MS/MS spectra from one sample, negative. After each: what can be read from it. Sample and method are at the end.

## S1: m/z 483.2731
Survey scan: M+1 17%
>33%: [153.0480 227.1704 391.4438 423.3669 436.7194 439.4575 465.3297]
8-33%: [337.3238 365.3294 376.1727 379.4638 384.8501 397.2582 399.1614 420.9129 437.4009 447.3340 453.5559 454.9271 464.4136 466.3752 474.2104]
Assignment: Tentative composition C22H44O9P-. Some main peaks are unassigned, so the spectrum may be mixed. Observed at 93.0 min. Energy setting: 35.

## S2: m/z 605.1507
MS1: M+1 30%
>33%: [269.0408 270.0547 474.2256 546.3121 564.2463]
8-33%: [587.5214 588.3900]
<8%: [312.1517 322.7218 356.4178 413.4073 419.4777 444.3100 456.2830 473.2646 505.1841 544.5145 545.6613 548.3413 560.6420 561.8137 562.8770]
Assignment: Tentative composition C28H29O15-. Some main peaks are unassigned, so the spectrum may be mixed. Observed at 93.1 min. Energy setting: 35.

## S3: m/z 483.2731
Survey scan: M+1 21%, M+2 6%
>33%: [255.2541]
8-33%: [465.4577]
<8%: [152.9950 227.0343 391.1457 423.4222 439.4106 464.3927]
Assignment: Tentative composition C22H44O9P-. Some main peaks are unassigned, so the spectrum may be mixed. Observed at 93.1 min. Energy setting: 35.

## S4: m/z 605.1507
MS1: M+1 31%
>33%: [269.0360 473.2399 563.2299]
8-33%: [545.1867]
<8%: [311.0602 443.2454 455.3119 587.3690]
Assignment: Tentative composition C28H29O15-. A better scan would help confirm this. Some main peaks are unassigned, so the spectrum may be mixed. Observed at 93.1 min. Energy setting: 35.

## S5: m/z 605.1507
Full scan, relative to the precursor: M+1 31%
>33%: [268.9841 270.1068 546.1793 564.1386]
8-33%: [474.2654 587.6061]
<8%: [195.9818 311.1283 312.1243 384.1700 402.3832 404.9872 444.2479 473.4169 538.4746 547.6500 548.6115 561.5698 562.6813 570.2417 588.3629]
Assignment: Tentative composition C28H29O15-. A better scan would help confirm this. Some main peaks are unassigned, so the spectrum may be mixed. Observed at 93.1 min. Energy setting: 35.

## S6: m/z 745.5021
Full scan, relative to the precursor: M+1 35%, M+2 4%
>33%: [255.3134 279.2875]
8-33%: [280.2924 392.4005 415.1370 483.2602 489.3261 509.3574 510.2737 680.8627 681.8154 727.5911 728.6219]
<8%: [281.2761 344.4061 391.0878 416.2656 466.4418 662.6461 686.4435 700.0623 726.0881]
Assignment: Tentative composition C40H74O10P-. A better scan would help confirm this. Some main peaks are unassigned, so the spectrum may be mixed. Observed at 93.2 min. Energy setting: 35.

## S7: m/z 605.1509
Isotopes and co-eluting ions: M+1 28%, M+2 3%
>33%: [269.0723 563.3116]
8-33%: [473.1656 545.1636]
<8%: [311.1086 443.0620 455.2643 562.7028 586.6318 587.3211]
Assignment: Tentative composition C28H29O15-. A better scan would help confirm this. Some main peaks are unassigned, so the spectrum may be mixed. Observed at 93.2 min. Energy setting: 35.

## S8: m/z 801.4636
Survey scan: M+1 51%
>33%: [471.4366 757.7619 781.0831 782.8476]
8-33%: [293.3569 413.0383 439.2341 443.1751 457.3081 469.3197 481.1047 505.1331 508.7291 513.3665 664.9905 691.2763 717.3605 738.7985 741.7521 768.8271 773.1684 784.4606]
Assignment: Tentative composition C41H69O15-. A better scan would help confirm this. Some main peaks are unassigned, so the spectrum may be mixed. Observed at 93.2 min. Energy setting: 35.

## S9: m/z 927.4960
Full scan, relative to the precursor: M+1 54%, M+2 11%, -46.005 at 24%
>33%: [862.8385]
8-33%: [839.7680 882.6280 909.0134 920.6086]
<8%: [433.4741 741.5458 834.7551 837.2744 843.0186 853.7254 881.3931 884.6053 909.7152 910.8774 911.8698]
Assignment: Tentative composition C47H75O18-. A better scan would help confirm this. Some main peaks are unassigned, so the spectrum may be mixed. Observed at 93.3 min. Energy setting: 35.

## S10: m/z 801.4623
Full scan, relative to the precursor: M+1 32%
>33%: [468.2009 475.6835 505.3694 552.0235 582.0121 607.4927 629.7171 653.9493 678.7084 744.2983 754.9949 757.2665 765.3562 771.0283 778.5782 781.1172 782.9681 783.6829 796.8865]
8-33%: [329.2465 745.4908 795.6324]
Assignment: Tentative composition C41H69O15-. A better scan would help confirm this. Some main peaks are unassigned, so the spectrum may be mixed. Observed at 93.3 min. Energy setting: 35.

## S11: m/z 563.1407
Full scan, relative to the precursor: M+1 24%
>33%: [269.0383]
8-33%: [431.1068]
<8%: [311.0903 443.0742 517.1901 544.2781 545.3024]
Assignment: The ion is C26H27O14-. A better scan would help confirm this. Observed at 93.3 min. Energy setting: 35.

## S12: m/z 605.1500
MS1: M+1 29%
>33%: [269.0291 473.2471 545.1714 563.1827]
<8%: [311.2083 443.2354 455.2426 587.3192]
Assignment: Tentative composition C28H29O15-. A better scan would help confirm this. Observed at 93.5 min. Energy setting: 35.

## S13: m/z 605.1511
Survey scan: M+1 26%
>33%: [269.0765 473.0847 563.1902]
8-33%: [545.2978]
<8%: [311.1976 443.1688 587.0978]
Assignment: Tentative composition C28H29O15-. Some main peaks are unassigned, so the spectrum may be mixed. Observed at 93.6 min. Energy setting: 35.

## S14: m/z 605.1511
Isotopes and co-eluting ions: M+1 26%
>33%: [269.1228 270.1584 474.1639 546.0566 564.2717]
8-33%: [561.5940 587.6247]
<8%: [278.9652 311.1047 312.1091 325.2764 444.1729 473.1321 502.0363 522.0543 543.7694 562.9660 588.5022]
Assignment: Tentative composition C28H29O15-. A better scan would help confirm this. Some main peaks are unassigned, so the spectrum may be mixed. Observed at 93.6 min. Energy setting: 35.

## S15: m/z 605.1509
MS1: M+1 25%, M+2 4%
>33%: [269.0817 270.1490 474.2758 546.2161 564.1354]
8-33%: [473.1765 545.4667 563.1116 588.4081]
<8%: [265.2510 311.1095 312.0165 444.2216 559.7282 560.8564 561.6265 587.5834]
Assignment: Tentative composition C28H29O15-. Some main peaks are unassigned, so the spectrum may be mixed. Observed at 93.6 min. Energy setting: 35.

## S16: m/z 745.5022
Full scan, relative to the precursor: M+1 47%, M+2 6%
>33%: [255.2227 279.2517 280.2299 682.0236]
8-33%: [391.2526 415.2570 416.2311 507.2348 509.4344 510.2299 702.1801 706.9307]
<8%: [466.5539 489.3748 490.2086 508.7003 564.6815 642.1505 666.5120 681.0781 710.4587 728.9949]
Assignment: Tentative composition C40H74O10P-. Another ion of the same compound would help confirm this. Observed at 93.7 min. Energy setting: 35.

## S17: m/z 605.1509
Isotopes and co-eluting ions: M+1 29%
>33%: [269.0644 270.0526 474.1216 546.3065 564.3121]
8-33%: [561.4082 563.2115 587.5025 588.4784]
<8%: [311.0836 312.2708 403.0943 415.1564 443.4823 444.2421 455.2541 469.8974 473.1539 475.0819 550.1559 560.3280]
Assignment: Tentative composition C28H29O15-. Some main peaks are unassigned, so the spectrum may be mixed. Observed at 93.8 min. Energy setting: 35.

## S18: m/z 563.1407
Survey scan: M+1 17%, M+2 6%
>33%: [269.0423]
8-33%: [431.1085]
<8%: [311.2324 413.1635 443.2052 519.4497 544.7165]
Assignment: Tentative composition C26H27O14-. A better scan would help confirm this. Observed at 93.8 min. Energy setting: 35.

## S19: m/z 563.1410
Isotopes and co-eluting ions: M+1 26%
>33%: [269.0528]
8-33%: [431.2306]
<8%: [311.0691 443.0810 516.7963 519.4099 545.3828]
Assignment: Tentative composition C26H27O14-. A better scan would help confirm this. Observed at 93.9 min. Energy setting: 35.

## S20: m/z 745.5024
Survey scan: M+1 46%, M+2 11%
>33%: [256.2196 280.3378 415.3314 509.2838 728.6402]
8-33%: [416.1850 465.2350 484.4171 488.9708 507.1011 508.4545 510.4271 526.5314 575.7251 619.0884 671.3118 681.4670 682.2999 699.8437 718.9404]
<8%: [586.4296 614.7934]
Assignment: Tentative composition C40H74O10P-. Some main peaks are unassigned, so the spectrum may be mixed. Observed at 93.9 min. Energy setting: 35.

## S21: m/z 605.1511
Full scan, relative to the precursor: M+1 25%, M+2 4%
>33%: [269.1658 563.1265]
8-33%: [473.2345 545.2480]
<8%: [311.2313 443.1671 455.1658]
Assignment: Tentative composition C28H29O15-. A better scan would help confirm this. Some main peaks are unassigned, so the spectrum may be mixed. Observed at 94.0 min. Energy setting: 35.

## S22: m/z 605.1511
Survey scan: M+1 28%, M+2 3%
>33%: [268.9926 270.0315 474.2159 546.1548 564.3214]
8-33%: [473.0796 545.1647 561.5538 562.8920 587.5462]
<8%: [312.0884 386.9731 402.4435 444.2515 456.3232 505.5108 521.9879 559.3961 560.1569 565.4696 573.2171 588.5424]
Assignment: Tentative composition C28H29O15-. Some main peaks are unassigned, so the spectrum may be mixed. Observed at 94.1 min. Energy setting: 35.

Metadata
Listed for the study as a whole: Petroselinum crispum, blank sample
Acquired on: LTQ-FT (Thermo Fisher Scientific)
Run details: organism: Petroselinum crispum; tissue: shoot; cultivar: Paramount; treatment: greenhouse grown
Study: LC-MS analysis of parsley
Accession: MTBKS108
